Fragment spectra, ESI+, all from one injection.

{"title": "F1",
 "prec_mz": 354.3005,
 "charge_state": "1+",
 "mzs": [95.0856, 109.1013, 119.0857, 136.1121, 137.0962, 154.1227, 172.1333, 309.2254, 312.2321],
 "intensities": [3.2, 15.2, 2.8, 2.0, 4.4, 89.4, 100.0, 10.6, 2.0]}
Tentatively 2-[1-[(dodecanoylamino)methyl]cyclohexyl]acetic acid, CCCCCCCCCCCC(=O)NCC1(CC(=O)O)CCCCC1 or a related isomer (C21H39NO3, [M+H]+). Confidence 0.50. Elutes at 642 s.
Fragment ions: m/z 109.1013 C8H13+; m/z 137.0962 C9H13O+; m/z 154.1227 C9H16NO+; m/z 172.1333 C9H18NO2+
Ranked candidates for C21H39NO3 [M+H]+: 0.50 2-[1-[(dodecanoylamino)methyl]cyclohexyl]acetic acid, CCCCCCCCCCCC(=O)NCC1(CC(=O)O)CCCCC1; 0.50 something else

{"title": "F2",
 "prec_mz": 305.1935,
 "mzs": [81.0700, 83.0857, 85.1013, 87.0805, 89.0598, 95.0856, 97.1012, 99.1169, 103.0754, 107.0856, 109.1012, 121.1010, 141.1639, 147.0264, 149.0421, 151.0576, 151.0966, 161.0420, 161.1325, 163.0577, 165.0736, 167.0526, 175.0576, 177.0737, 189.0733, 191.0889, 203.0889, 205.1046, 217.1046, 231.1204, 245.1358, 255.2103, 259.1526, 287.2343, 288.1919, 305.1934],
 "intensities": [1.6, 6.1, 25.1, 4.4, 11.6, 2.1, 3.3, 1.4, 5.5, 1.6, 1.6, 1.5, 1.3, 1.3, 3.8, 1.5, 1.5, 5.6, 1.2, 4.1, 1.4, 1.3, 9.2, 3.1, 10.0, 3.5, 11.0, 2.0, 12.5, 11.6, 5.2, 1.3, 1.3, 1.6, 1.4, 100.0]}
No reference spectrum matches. Tentative formulas, best first: C19H29OS+ (score 0.26, explains 86%). Low-mass fragments fit 151.0966 C6H15O4+, 141.1639 C10H21+, 121.1010 C9H13+, 109.1012 C8H13+, 107.0856 C8H11+, 103.0754 C5H11O2+, 99.1169 C7H15+, 97.1012 C7H13+, 95.0856 C7H11+, 89.0598 C4H9O2+, 87.0805 C5H11O+, 85.1013 C6H13+, 83.0857 C6H11+, 81.0700 C6H9+. Elutes at 642 s.

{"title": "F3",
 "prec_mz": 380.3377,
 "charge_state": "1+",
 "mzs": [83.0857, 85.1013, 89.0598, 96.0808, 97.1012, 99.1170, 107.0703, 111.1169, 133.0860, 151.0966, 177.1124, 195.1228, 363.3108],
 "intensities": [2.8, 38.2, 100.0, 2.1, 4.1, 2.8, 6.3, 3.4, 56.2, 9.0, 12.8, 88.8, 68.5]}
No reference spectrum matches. No confident formula. Losses from the precursor: NH3 to 363.3108. Low-mass fragments fit 151.0966 C6H15O4+, 133.0860 C6H13O3+, 107.0703 C4H11O3+, 89.0598 C4H9O2+, 85.1013 C6H13+. Elutes at 644 s.

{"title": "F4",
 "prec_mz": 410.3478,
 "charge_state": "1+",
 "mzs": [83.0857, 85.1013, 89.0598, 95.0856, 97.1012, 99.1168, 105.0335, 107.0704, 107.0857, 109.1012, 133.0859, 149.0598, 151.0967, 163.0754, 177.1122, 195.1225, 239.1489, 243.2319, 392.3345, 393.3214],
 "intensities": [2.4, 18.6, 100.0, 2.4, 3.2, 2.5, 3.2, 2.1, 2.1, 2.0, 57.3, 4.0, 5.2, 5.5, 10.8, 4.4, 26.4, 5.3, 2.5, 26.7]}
Tentatively 2-[2-[2-[2-(2-undecoxyethoxy)ethoxy]ethoxy]ethoxy]ethanol, CCCCCCCCCCCOCCOCCOCCOCCOCCO or a related isomer (C21H44O6, [M+NH4]+). Class: Organooxygen compounds. Confidence 0.65. Elutes at 644 s.
Fragment ions: m/z 85.1013 C6H13+; m/z 151.0967 C6H15O4+; m/z 195.1225 C8H19O5+; m/z 239.1489 C10H23O6+; m/z 393.3214 C21H45O6+ (NH3 lost)
Ranked candidates for C21H44O6 [M+NH4]+: 0.65 2-[2-[2-[2-(2-undecoxyethoxy)ethoxy]ethoxy]ethoxy]ethanol, CCCCCCCCCCCOCCOCCOCCOCCOCCO; 0.05 CC(C)CCCCCCCCOCCOCCOCCOCCOCCO; 0.30 something else

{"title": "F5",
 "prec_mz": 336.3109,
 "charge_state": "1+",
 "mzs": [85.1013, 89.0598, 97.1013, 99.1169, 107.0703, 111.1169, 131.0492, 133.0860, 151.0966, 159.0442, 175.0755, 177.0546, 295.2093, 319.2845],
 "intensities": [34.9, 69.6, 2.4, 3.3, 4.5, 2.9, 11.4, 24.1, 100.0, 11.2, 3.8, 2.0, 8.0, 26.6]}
[M+NH4]+ of C18H38O4; probably Triethylene Glycol Monododecyl Ether, CCCCCCCCCCCCOCCOCCOCCO or a near isomer. Class: Organooxygen compounds. Confidence 0.72. Elutes at 645 s.
Fragment ions: m/z 85.1013 C6H13+; m/z 107.0703 C4H11O3+; m/z 151.0966 C6H15O4+; m/z 319.2845 C18H39O4+ (NH3 lost)
Ranked candidates for C18H38O4 [M+NH4]+: 0.72 Triethylene Glycol Monododecyl Ether, CCCCCCCCCCCCOCCOCCOCCO; 0.06 2-[2-[2-(10-methylundecoxy)ethoxy]ethoxy]ethanol, CC(C)CCCCCCCCCOCCOCCOCCO; 0.05 2-[2-[2-(3-methylundecoxy)ethoxy]ethoxy]ethanol, CCCCCCCCC(C)CCOCCOCCOCCO; 0.04 2-[2-[2-(9-methylundecoxy)ethoxy]ethoxy]ethanol, CCC(C)CCCCCCCCOCCOCCOCCO; 0.03 2-[2-[2-(5-methylundecoxy)ethoxy]ethoxy]ethanol, CCCCCCC(C)CCCCOCCOCCOCCO; 0.10 something else

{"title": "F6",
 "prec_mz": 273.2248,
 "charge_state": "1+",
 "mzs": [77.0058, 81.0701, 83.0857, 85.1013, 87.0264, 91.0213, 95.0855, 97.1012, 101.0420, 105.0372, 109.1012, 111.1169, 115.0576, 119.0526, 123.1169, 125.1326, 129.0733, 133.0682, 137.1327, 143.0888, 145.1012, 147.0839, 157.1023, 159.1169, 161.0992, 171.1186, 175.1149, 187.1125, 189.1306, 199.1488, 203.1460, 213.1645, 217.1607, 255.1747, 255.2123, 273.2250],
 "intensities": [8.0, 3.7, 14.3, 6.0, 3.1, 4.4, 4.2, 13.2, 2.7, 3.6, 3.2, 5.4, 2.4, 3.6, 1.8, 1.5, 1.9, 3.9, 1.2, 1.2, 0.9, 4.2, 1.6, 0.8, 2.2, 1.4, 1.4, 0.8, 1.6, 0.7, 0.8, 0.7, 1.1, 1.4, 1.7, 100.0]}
Likely formula C16H32OS ([M+H]+, ion C16H33OS+). Confidence 0.90. Elutes at 645 s.
Fragment ions: m/z 77.0058 C2H5OS+; m/z 81.0701 C6H9+; m/z 83.0857 C6H11+; m/z 85.1013 C6H13+; m/z 87.0264 C4H7S+; m/z 91.0213 C3H7OS+; m/z 95.0855 C7H11+; m/z 97.1012 C7H13+; m/z 101.0420 C5H9S+; m/z 105.0372 C4H9OS+; m/z 109.1012 C8H13+; m/z 111.1169 C8H15+; m/z 115.0576 C6H11S+; m/z 119.0526 C5H11OS+; m/z 123.1169 C9H15+; m/z 125.1326 C9H17+; m/z 129.0733 C7H13S+; m/z 133.0682 C6H13OS+; m/z 137.1327 C10H17+; m/z 143.0888 C8H15S+; m/z 147.0839 C7H15OS+; m/z 161.0992 C8H17OS+; m/z 175.1149 C9H19OS+ (C7H14 lost); m/z 189.1306 C10H21OS+ (C6H12 lost); m/z 203.1460 C11H23OS+ (C5H10 lost); m/z 273.2250 precursor

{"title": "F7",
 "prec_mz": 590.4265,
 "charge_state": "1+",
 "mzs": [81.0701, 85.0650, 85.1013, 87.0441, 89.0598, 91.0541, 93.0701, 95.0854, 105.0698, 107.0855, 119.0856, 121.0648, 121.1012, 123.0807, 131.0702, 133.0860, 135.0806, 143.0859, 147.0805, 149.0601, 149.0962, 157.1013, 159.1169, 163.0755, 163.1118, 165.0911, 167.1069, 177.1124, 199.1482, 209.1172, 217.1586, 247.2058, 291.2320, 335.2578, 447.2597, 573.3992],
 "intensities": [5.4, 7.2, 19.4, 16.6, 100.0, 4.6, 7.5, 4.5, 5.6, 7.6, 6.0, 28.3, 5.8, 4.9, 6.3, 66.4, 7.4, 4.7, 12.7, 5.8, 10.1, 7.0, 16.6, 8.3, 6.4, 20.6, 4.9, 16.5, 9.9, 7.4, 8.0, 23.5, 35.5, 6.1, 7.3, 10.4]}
Tentatively CCCCCCCCCc1ccc(OCCOCCOCCOCCOCCOCCOCCOCCO)cc1 or a related isomer (C31H56O9, [M+NH4]+). Class: Phenol ethers. Confidence 0.52. Elutes at 646 s.
Fragment ions: m/z 81.0701 C6H9+; m/z 85.0650 C5H9O+; m/z 85.1013 C6H13+; m/z 87.0441 C4H7O2+; m/z 91.0541 C7H7+; m/z 93.0701 C7H9+; m/z 95.0854 C7H11+; m/z 105.0698 C8H9+; m/z 107.0855 C8H11+; m/z 119.0856 C9H11+; m/z 121.0648 C8H9O+; m/z 121.1012 C9H13+; m/z 123.0807 C8H11O+; m/z 131.0702 C6H11O3+; m/z 135.0806 C9H11O+; m/z 143.0859 C11H11+; m/z 147.0805 C10H11O+; m/z 149.0601 C9H9O2+; m/z 149.0962 C10H13O+; m/z 157.1013 C12H13+; m/z 159.1169 C12H15+; m/z 163.0755 C10H11O2+; m/z 163.1118 C11H15O+; m/z 165.0911 C10H13O2+; m/z 167.1069 C10H15O2+; m/z 199.1482 C15H19+; m/z 209.1172 C12H17O3+; m/z 217.1586 C15H21O+; m/z 247.2058 C17H27O+; m/z 291.2320 C19H31O2+; m/z 447.2597 C22H39O9+; m/z 573.3992 C31H57O9+ (NH3 lost)
Ranked candidates for C31H56O9 [M+NH4]+: 0.30 CCCCCCCCCc1ccc(OCCOCCOCCOCCOCCOCCOCCOCCO)cc1; 0.20 CCCCCCC(C)(C)c1ccc(OCCOCCOCCOCCOCCOCCOCCOCCO)cc1; 0.50 something else

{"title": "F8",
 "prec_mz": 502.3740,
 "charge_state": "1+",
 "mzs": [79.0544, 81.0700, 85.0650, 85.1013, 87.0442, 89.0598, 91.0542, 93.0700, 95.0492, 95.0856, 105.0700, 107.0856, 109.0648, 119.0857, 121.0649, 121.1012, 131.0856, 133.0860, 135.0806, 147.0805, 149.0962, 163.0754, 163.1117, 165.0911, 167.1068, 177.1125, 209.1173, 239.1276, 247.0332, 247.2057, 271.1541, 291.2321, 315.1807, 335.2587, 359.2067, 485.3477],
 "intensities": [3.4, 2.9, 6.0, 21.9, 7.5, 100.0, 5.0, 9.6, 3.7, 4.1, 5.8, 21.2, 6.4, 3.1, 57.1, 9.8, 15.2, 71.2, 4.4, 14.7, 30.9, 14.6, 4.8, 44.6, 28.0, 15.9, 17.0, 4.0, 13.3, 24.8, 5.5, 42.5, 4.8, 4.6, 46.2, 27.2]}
Tentatively CCCCCCCCCc1ccc(OCCOCCOCCOCCOCCOCCO)cc1 or a related isomer (C27H48O7, [M+NH4]+). Class: Benzene and substituted derivatives. Confidence 0.51. Elutes at 647 s.
Fragment ions: m/z 85.0650 C5H9O+; m/z 85.1013 C6H13+; m/z 87.0442 C4H7O2+; m/z 91.0542 C7H7+; m/z 93.0700 C7H9+; m/z 95.0856 C7H11+; m/z 105.0700 C8H9+; m/z 107.0856 C8H11+; m/z 109.0648 C7H9O+; m/z 121.0649 C8H9O+; m/z 121.1012 C9H13+; m/z 131.0856 C10H11+; m/z 135.0806 C9H11O+; m/z 147.0805 C10H11O+; m/z 149.0962 C10H13O+; m/z 163.0754 C10H11O2+; m/z 163.1117 C11H15O+; m/z 165.0911 C10H13O2+; m/z 167.1068 C10H15O2+; m/z 209.1173 C12H17O3+; m/z 239.1276 C13H19O4+; m/z 247.2057 C17H27O+; m/z 271.1541 C14H23O5+; m/z 315.1807 C16H27O6+; m/z 359.2067 C18H31O7+; m/z 485.3477 C27H49O7+ (NH3 lost)
Ranked candidates for C27H48O7 [M+NH4]+: 0.21 CCCCCCC(C)(C)c1ccc(OCCOCCOCCOCCOCCOCCO)cc1; 0.14 CCCCCCCCCc1ccc(OCCOCCOCCOCCOCCOCCO)cc1; 0.65 something else

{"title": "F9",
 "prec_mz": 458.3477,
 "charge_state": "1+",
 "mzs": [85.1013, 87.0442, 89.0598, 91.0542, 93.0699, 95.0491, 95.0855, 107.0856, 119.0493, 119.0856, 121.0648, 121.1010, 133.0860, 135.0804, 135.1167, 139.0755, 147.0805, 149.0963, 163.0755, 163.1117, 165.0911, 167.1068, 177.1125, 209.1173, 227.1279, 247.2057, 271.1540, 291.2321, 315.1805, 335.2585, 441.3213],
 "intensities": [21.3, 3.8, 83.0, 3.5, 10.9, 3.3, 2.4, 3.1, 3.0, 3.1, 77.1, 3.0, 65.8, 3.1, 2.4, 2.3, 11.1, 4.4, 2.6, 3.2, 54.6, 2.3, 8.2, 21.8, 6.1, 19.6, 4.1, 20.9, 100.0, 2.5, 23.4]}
Tentatively CCCCCCCCCc1ccc(OCCOCCOCCOCCOCCO)cc1 or a related isomer (C25H44O6, [M+NH4]+). Class: Benzene and substituted derivatives. Confidence 0.51. Elutes at 647 s.
Fragment ions: m/z 85.1013 C6H13+; m/z 93.0699 C7H9+; m/z 121.0648 C8H9O+; m/z 147.0805 C10H11O+; m/z 149.0963 C10H13O+; m/z 165.0911 C10H13O2+; m/z 209.1173 C12H17O3+; m/z 227.1279 C12H19O4+; m/z 247.2057 C17H27O+; m/z 271.1540 C14H23O5+; m/z 315.1805 C16H27O6+; m/z 441.3213 C25H45O6+ (NH3 lost)
Ranked candidates for C25H44O6 [M+NH4]+: 0.28 CCCCCCC(C)(C)c1ccc(OCCOCCOCCOCCOCCO)cc1; 0.14 CCCCCCCCCc1ccc(OCCOCCOCCOCCOCCO)cc1; 0.58 something else

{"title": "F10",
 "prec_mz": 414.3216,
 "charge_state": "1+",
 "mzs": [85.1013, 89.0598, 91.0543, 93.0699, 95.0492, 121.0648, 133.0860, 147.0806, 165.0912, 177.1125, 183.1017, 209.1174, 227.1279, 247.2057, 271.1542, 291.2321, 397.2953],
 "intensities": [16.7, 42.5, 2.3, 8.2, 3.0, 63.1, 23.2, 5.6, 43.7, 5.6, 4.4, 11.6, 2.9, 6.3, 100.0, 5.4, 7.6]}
Likely formula C23H40O5 ([M+NH4]+, ion C23H44NO5+). Confidence 1.00. Elutes at 648 s.
Fragment ions: m/z 85.1013 C6H13+; m/z 93.0699 C7H9+; m/z 121.0648 C8H9O+; m/z 147.0806 C10H11O+; m/z 165.0912 C10H13O2+; m/z 183.1017 C10H15O3+; m/z 209.1174 C12H17O3+; m/z 271.1542 C14H23O5+; m/z 397.2953 C23H41O5+ (NH3 lost)
Ranked candidates for C23H40O5 [M+NH4]+: 0.30 CCCCCCC(C)(C)c1ccc(OCCOCCOCCOCCO)cc1; 0.70 something else

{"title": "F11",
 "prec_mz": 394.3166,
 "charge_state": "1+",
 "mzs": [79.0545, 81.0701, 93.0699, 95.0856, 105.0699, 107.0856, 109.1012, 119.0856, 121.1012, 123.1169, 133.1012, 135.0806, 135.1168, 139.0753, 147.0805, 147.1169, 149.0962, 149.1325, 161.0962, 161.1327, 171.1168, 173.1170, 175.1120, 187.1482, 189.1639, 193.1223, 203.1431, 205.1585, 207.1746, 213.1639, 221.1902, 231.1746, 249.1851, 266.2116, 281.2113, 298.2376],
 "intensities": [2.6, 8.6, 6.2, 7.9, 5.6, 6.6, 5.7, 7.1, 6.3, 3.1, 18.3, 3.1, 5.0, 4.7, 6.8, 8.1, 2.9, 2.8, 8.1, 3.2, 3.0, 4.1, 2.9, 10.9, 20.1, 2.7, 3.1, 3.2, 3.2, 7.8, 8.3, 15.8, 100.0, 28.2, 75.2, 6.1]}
Best ion formula, uncertain: C20H44NO6+. This scan alone may not settle the call. Elutes at 648 s.

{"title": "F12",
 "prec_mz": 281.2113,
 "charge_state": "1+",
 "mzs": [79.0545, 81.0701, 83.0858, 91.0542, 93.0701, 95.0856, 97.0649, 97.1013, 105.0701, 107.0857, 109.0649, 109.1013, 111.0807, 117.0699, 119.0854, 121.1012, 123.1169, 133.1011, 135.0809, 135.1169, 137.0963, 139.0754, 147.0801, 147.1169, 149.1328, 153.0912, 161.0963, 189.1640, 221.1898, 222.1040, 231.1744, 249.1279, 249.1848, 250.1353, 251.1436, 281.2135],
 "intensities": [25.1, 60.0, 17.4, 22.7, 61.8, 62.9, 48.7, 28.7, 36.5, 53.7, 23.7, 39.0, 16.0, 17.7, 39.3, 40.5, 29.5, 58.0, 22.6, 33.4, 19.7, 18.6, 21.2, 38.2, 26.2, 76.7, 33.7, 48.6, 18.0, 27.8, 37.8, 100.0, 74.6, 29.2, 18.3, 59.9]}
Composition C17H29O3+; not identified further. Confidence 0.99. Elutes at 649 s.
Fragment ions: m/z 79.0545 C6H7+; m/z 81.0701 C6H9+; m/z 83.0858 C6H11+; m/z 91.0542 C7H7+; m/z 93.0701 C7H9+; m/z 95.0856 C7H11+; m/z 97.0649 C6H9O+; m/z 97.1013 C7H13+; m/z 105.0701 C8H9+; m/z 107.0857 C8H11+; m/z 109.0649 C7H9O+; m/z 109.1013 C8H13+; m/z 111.0807 C7H11O+; m/z 117.0699 C9H9+; m/z 119.0854 C9H11+; m/z 121.1012 C9H13+; m/z 123.1169 C9H15+; m/z 133.1011 C10H13+; m/z 135.0809 C9H11O+; m/z 135.1169 C10H15+; m/z 137.0963 C9H13O+; m/z 139.0754 C8H11O2+; m/z 147.0801 C10H11O+; m/z 147.1169 C11H15+; m/z 149.1328 C11H17+; m/z 153.0912 C9H13O2+; m/z 189.1640 C14H21+ (C3H8O3 lost); m/z 221.1898 C15H25O+ (C2H4O2 lost); m/z 231.1744 C16H23O+ (CH6O2 lost); m/z 249.1848 C16H25O2+ (CH4O lost); m/z 281.2135 precursor

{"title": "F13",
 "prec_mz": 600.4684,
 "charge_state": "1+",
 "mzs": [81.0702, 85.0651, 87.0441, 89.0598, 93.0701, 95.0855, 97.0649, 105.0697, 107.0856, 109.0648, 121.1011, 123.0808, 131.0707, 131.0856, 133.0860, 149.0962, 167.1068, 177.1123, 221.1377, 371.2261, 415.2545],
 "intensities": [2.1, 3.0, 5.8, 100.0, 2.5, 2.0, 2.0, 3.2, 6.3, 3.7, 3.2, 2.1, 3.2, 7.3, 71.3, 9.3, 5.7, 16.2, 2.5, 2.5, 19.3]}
[M+NH4]+ of C30H62O10; probably Polidocanol, CCCCCCCCCCCCOCCOCCOCCOCCOCCOCCOCCOCCOCCO or a near isomer. Class: Organooxygen compounds. Confidence 0.83. Elutes at 652 s.
Fragment ions: m/z 87.0441 C4H7O2+; m/z 89.0598 C4H9O2+; m/z 107.0856 C8H11+; m/z 131.0856 C10H11+; m/z 133.0860 C6H13O3+; m/z 149.0962 C10H13O+; m/z 167.1068 C10H15O2+; m/z 177.1123 C8H17O4+; m/z 415.2545 C18H39O10+
Ranked candidates for C30H62O10 [M+NH4]+: 0.83 Polidocanol, CCCCCCCCCCCCOCCOCCOCCOCCOCCOCCOCCOCCOCCO; 0.17 something else

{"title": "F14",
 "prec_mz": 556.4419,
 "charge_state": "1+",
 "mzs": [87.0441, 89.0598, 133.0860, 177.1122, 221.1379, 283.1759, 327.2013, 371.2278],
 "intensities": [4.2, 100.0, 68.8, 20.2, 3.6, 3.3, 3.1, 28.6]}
[M+NH4]+ of C28H58O9; probably Octaethylene glycol monododecyl ether, CCCCCCCCCCCCOCCOCCOCCOCCOCCOCCOCCOCCO or a near isomer. Class: Organooxygen compounds. Confidence 0.74. Elutes at 652 s.
Fragment ions: m/z 87.0441 C4H7O2+; m/z 89.0598 C4H9O2+; m/z 133.0860 C6H13O3+; m/z 177.1122 C8H17O4+; m/z 371.2278 C16H35O9+
Ranked candidates for C28H58O9 [M+NH4]+: 0.74 Octaethylene glycol monododecyl ether, CCCCCCCCCCCCOCCOCCOCCOCCOCCOCCOCCOCCO; 0.26 something else

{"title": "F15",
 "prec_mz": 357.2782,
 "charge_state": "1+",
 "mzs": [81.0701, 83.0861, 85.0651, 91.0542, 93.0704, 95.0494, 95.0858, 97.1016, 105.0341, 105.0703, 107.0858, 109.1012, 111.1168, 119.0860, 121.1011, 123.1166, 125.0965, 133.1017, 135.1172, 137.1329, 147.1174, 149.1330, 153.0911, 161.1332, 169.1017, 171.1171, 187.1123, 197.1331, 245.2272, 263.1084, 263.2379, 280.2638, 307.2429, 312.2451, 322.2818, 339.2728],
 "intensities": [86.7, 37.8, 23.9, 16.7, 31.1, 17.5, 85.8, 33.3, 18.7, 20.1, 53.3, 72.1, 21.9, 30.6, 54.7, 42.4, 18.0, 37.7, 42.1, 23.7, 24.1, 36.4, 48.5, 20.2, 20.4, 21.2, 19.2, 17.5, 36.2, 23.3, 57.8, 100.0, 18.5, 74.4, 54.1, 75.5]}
Best ion formula, uncertain: C24H37O2+. This scan alone may not settle the call. Confidence 0.83. Elutes at 653 s.
Fragment ions: m/z 81.0701 C6H9+; m/z 83.0861 C6H11+; m/z 85.0651 C5H9O+; m/z 91.0542 C7H7+; m/z 93.0704 C7H9+; m/z 95.0494 C6H7O+; m/z 95.0858 C7H11+; m/z 97.1016 C7H13+; m/z 105.0341 C7H5O+; m/z 105.0703 C8H9+; m/z 107.0858 C8H11+; m/z 109.1012 C8H13+; m/z 111.1168 C8H15+; m/z 119.0860 C9H11+; m/z 121.1011 C9H13+; m/z 123.1166 C9H15+; m/z 125.0965 C8H13O+; m/z 133.1017 C10H13+; m/z 135.1172 C10H15+; m/z 137.1329 C10H17+; m/z 147.1174 C11H15+; m/z 149.1330 C11H17+; m/z 153.0911 C9H13O2+; m/z 161.1332 C12H17+; m/z 169.1017 C13H13+; m/z 171.1171 C13H15+; m/z 187.1123 C13H15O+; m/z 197.1331 C15H17+; m/z 245.2272 C18H29+; m/z 263.2379 C18H31O+ (C6H6O lost); m/z 307.2429 C23H31+ (CH6O2 lost); m/z 312.2451 C22H32O+•

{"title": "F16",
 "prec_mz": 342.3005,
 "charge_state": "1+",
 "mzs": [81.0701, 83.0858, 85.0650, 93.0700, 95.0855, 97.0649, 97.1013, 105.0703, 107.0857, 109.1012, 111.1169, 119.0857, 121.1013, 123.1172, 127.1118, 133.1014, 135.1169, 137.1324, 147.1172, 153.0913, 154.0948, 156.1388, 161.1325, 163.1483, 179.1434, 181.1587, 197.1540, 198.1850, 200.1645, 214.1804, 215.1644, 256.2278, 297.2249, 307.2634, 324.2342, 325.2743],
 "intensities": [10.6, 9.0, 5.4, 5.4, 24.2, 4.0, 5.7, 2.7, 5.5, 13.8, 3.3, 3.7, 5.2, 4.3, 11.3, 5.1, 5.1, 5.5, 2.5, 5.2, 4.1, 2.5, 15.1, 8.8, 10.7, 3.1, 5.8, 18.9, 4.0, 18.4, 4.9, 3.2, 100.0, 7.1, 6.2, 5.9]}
Composition C20H40NO3+; not identified further. Confidence 0.91. Elutes at 654 s.
Fragment ions: m/z 81.0701 C6H9+; m/z 83.0858 C6H11+; m/z 85.0650 C5H9O+; m/z 93.0700 C7H9+; m/z 95.0855 C7H11+; m/z 97.0649 C6H9O+; m/z 97.1013 C7H13+; m/z 107.0857 C8H11+; m/z 109.1012 C8H13+; m/z 121.1013 C9H13+; m/z 123.1172 C9H15+; m/z 127.1118 C8H15O+; m/z 133.1014 C10H13+; m/z 135.1169 C10H15+; m/z 137.1324 C10H17+; m/z 153.0913 C9H13O2+; m/z 161.1325 C12H17+; m/z 163.1483 C12H19+; m/z 179.1434 C12H19O+; m/z 197.1540 C12H21O2+; m/z 198.1850 C12H24NO+; m/z 214.1804 C12H24NO2+; m/z 215.1644 C12H23O3+; m/z 307.2634 C20H35O2+ (H2O + NH3 lost); m/z 325.2743 C20H37O3+ (NH3 lost)

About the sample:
Source given for the study: environmental samples
Mass spectrometer: Q Exactive
Study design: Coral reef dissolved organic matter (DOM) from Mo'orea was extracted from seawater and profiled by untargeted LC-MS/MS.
Method: Q Exactive LC-MS/MS, PPL extract
Material: seawater DOM (PPL extract)
Setting: coral reef, Mo'orea
Dataset: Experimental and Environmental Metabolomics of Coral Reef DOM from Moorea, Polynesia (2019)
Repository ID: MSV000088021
